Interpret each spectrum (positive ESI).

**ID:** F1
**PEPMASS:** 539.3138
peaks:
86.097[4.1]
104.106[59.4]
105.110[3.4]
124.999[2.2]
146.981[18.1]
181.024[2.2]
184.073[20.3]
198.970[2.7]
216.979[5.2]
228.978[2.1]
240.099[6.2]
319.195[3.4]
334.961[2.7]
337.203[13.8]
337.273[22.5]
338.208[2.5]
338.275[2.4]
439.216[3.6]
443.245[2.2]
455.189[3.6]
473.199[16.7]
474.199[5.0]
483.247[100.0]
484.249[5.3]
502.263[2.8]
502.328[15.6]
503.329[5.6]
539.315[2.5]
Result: Best ion formula, uncertain: C27H48NaO9+. Another ion of the same compound would help confirm this. Some main peaks are unassigned, so the spectrum may be mixed. RT 380 s.

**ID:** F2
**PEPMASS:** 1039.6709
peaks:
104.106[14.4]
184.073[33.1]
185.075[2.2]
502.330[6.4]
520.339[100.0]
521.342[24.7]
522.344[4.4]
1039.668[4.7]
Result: Best ion formula, uncertain: C52H101N2O14P2+. Some main peaks are unassigned, so the spectrum may be mixed. RT 381 s.

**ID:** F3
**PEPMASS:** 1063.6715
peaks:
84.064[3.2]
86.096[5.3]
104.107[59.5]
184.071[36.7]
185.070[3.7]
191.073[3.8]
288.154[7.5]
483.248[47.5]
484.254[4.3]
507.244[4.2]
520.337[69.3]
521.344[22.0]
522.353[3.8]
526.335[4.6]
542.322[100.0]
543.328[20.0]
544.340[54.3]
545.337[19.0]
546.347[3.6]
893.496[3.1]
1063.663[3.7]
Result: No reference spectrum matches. No confident formula. Small ions: 104.107 C5H14NO+, 86.096 C5H12N+. Commonly read as 104.107 (choline), though other structures fit. RT 382 s.

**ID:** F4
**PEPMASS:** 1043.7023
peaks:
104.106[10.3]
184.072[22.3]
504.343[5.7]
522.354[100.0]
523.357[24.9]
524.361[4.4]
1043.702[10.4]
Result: Ion formula C52H105N2O14P2+; adduct and structure open. Some main peaks are unassigned, so the spectrum may be mixed. RT 404 s.

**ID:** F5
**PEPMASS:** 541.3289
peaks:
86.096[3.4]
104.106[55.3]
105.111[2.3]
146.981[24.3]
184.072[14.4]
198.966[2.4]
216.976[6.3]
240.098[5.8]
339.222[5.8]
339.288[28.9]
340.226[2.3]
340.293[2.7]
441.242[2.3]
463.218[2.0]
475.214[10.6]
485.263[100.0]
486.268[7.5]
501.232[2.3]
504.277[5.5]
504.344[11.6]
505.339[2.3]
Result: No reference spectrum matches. No confident formula. Losses from the precursor: C4H8 to 485.263. Small ions: 104.106 C5H14NO+. Commonly read as 104.106 (choline), though other structures fit. RT 404 s.

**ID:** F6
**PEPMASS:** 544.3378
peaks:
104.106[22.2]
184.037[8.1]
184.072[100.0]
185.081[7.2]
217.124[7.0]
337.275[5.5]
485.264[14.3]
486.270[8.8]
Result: Probably LPC 20:4, C28H50NO7P, as [M+H]+. Confidence 0.87. RT 412 s.
Peak formulas, by exact mass: m/z 104.106 C5H14NO+; m/z 184.072 C5H15NO4P+; m/z 185.081 C9H13O4+; m/z 337.275 C21H37O3+; m/z 485.264 C25H42O7P+ (C3H9N lost)

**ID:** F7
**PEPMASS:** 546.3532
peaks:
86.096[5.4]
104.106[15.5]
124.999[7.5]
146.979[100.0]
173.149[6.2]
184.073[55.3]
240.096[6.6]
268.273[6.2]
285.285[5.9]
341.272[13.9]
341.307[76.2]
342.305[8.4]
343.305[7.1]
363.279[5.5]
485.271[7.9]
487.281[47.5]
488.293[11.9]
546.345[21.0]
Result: Probably LPC 18:0, C26H54NO7P, as [M+Na]+. Confidence 0.76. RT 426 s.
Peak formulas, by exact mass: m/z 86.096 C5H12N+; m/z 104.106 C5H14NO+; m/z 487.281 C23H45NaO7P+ (C3H9N lost); m/z 546.345 precursor

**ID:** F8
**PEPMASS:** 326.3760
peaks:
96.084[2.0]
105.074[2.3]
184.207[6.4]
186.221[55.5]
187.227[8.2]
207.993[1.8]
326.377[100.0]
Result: [M]+ of C22H48N; a weak lead is Didecyl-dimethylammonium, CCCCCCCCCC[N+](C)(C)CCCCCCCCCC or something close to it. Class: Organonitrogen compounds. This scan alone may not settle the call. Confidence 0.63. RT 429 s.
Candidates for C22H48N [M]+, with the chance of each: Didecyl-dimethylammonium, CCCCCCCCCC[N+](C)(C)CCCCCCCCCC: 63%; other: 37%
Peak formulas, by exact mass: m/z 186.221 C12H28N+ (C10H20 lost); m/z 326.377 precursor

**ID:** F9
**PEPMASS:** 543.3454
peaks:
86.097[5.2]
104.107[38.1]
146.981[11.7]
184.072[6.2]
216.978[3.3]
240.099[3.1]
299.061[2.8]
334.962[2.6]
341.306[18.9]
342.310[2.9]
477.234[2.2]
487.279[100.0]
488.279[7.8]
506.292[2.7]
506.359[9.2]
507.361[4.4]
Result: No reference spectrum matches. No confident formula. Losses from the precursor: C4H8 to 487.279. Small ions: 104.107 C5H14NO+, 86.097 C5H12N+. Commonly read as 104.107 (choline), though other structures fit. RT 434 s.

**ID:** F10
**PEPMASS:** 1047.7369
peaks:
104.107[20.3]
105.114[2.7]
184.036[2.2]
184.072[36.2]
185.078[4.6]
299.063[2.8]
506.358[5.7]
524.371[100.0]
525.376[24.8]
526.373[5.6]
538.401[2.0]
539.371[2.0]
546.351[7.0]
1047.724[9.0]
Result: Ion formula C52H109N2O14P2+; adduct and structure open. Some main peaks are unassigned, so the spectrum may be mixed. RT 436 s.

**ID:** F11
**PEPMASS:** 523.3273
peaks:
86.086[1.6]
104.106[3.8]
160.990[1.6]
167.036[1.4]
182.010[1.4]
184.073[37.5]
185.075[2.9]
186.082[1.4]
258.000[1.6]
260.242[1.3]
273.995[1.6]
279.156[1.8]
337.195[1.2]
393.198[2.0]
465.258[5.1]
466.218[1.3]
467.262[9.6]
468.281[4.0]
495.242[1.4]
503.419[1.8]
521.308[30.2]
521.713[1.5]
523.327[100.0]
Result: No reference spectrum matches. No confident formula. Losses from the precursor: C4H8 to 467.262. Small ions: 104.106 C5H14NO+. RT 502 s.

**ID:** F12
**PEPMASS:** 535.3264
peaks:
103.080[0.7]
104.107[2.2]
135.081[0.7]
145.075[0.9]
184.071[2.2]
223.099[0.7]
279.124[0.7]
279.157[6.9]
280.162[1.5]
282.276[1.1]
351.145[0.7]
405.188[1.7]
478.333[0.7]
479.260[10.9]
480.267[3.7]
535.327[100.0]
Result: Best ion formula, uncertain: C28H48NaO8+. Another ion of the same compound would help confirm this. Confidence 0.69. RT 509 s.
Peak formulas, by exact mass: m/z 135.081 C9H11O+; m/z 405.188 C20H30NaO7+ (C8H18O lost); m/z 479.260 C24H40NaO8+ (C4H8 lost); m/z 535.327 precursor

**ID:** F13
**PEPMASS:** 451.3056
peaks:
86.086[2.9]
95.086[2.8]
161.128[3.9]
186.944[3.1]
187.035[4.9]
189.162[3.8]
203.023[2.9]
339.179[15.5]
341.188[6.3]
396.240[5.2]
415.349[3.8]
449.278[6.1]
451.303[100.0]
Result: Best ion formula, uncertain: C24H44NaO6+. This scan alone may not settle the call. Confidence 0.69. RT 513 s.
Peak formulas, by exact mass: m/z 95.086 C7H11+; m/z 339.179 C16H28NaO6+ (C8H16 lost); m/z 451.303 precursor

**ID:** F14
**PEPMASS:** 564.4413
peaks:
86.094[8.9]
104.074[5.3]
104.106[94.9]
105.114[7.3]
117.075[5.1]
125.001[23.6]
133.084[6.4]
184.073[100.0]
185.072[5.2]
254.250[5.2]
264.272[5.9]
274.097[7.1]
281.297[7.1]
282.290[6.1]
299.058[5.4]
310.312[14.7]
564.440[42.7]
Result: A weak lead: LPC O-22:1, C30H62NO6P, [M+H]+. Confidence 0.91. RT 519 s.
Peak formulas, by exact mass: m/z 104.106 C5H14NO+; m/z 184.073 C5H15NO4P+; m/z 310.312 C20H40NO+; m/z 564.440 precursor

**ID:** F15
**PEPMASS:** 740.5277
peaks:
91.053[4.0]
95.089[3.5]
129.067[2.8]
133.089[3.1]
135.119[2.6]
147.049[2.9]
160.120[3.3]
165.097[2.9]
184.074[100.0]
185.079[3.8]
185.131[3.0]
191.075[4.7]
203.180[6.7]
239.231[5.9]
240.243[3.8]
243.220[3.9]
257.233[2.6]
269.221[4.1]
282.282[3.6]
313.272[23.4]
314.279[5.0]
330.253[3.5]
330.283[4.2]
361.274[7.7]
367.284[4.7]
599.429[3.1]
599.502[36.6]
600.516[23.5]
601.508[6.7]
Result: Best ion formula, uncertain: C41H75NO8P+. Class: Glycerophospholipids. This scan alone may not settle the call. Confidence 0.90. RT 552 s.
Peak formulas, by exact mass: m/z 203.180 C15H23+; m/z 313.272 C19H37O3+; m/z 361.274 C23H37O3+; m/z 367.284 C22H39O4+; m/z 599.502 C39H67O4+ (C2H8NO4P lost)

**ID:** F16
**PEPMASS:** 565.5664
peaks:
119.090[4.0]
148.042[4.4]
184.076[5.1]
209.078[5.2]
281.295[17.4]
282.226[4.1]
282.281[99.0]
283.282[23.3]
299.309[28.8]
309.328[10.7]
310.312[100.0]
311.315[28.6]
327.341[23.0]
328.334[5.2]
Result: Ion formula C36H73N2O2+; adduct and structure open. This scan alone may not settle the call. RT 554 s.

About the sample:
Sample origin: Homo sapiens
MS platform: maXis
Material: plasma
Study: S aureus infection biomarkers
